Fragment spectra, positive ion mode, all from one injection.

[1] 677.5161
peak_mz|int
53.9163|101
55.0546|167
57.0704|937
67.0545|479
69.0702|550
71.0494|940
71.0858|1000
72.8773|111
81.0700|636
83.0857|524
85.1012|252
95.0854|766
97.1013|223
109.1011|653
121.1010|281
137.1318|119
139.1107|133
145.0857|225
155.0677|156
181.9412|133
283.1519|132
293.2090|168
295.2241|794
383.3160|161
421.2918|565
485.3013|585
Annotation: Small ions: 145.0857 C7H13O3+, 137.1318 C10H17+, 121.1010 C9H13+, 109.1011 C8H13+, 97.1013 C7H13+, 95.0854 C7H11+, 85.1012 C6H13+, 83.0857 C6H11+, 81.0700 C6H9+, 71.0858 C5H11+, 71.0494 C4H7O+, 69.0702 C5H9+, 67.0545 C5H7+, 57.0704 C4H9+, 55.0546 C4H7+. RT = 10.8 min

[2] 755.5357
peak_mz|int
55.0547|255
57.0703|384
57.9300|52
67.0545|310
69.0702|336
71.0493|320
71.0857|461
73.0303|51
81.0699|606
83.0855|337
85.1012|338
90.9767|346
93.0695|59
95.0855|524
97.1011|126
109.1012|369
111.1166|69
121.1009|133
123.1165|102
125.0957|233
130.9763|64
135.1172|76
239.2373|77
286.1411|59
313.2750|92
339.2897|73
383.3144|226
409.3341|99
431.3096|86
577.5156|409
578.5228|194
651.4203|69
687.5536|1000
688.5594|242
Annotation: Small ions: 135.1172 C10H15+, 123.1165 C9H15+, 121.1009 C9H13+, 111.1166 C8H15+, 109.1012 C8H13+, 97.1011 C7H13+, 95.0855 C7H11+, 93.0695 C7H9+, 85.1012 C6H13+, 83.0855 C6H11+, 81.0699 C6H9+, 71.0857 C5H11+, 71.0493 C4H7O+, 69.0702 C5H9+, 67.0545 C5H7+, 57.0703 C4H9+, 55.0547 C4H7+. RT = 11.0 min

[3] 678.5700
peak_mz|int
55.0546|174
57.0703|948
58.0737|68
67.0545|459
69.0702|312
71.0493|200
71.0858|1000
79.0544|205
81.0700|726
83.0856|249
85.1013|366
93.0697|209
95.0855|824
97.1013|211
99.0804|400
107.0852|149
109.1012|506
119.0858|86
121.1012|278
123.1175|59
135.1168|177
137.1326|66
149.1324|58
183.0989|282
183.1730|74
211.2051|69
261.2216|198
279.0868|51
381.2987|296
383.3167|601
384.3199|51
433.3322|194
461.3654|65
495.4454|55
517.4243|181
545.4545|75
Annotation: Tentative composition C41H76NO6+. RT = 11.2 min.
Peak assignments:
55.0546 = C4H7+
57.0703 = C4H9+
67.0545 = C5H7+
69.0702 = C5H9+
71.0493 = C4H7O+
71.0858 = C5H11+
79.0544 = C6H7+
81.0700 = C6H9+
83.0856 = C6H11+
85.1013 = C6H13+
93.0697 = C7H9+
95.0855 = C7H11+
97.1013 = C7H13+
99.0804 = C6H11O+
107.0852 = C8H11+
109.1012 = C8H13+
119.0858 = C9H11+
121.1012 = C9H13+
123.1175 = C9H15+
135.1168 = C10H15+
137.1326 = C10H17+
149.1324 = C11H17+
211.2051 = C14H27O+
261.2216 = C18H29O+
381.2987 = C23H41O4+
383.3167 = C23H43O4+
433.3322 = C27H45O4+
517.4243 = C33H57O4+ loss of C8H19NO2
545.4545 = C35H61O4+ loss of C6H15NO2

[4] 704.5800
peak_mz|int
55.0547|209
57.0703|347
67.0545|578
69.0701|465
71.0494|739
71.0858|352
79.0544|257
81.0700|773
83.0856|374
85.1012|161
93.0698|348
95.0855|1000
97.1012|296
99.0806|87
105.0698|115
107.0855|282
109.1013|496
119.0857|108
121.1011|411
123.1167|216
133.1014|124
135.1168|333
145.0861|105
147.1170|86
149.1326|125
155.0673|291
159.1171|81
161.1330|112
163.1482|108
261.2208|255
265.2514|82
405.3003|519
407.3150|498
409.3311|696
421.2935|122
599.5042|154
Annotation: Tentative composition C43H78NO6+. RT = 11.4 min.
Peak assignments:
55.0547 = C4H7+
57.0703 = C4H9+
67.0545 = C5H7+
69.0701 = C5H9+
71.0494 = C4H7O+
71.0858 = C5H11+
79.0544 = C6H7+
81.0700 = C6H9+
83.0856 = C6H11+
85.1012 = C6H13+
93.0698 = C7H9+
95.0855 = C7H11+
97.1012 = C7H13+
99.0806 = C6H11O+
105.0698 = C8H9+
107.0855 = C8H11+
109.1013 = C8H13+
119.0857 = C9H11+
121.1011 = C9H13+
123.1167 = C9H15+
133.1014 = C10H13+
135.1168 = C10H15+
145.0861 = C7H13O3+
147.1170 = C11H15+
149.1326 = C11H17+
159.1171 = C12H15+
161.1330 = C12H17+
163.1482 = C12H19+
261.2208 = C18H29O+
265.2514 = C18H33O+
405.3003 = C25H41O4+
407.3150 = C25H43O4+
409.3311 = C25H45O4+
421.2935 = C25H41O5+
599.5042 = C39H67O4+ loss of C4H11NO2

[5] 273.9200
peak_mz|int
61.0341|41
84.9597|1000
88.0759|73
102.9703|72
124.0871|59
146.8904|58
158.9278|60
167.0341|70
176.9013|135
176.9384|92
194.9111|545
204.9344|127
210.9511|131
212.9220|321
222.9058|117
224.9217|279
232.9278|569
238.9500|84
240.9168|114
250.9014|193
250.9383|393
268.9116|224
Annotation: Reads as inorganic or metal-containing ion. (p = 0.80). RT = 11.9 min

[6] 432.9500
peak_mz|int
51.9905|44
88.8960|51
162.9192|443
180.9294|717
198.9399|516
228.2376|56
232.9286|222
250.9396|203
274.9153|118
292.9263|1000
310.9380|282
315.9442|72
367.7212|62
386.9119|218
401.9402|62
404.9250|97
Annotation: Reads as inorganic or metal-containing ion. (p = 0.80). RT = 12.0 min

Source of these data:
Species: Escherichia coli
Instrument: Q Exactive
Preparation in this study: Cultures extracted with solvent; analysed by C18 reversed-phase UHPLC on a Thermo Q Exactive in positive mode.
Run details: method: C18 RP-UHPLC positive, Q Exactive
Dataset: cheese cultures - Jan 2018
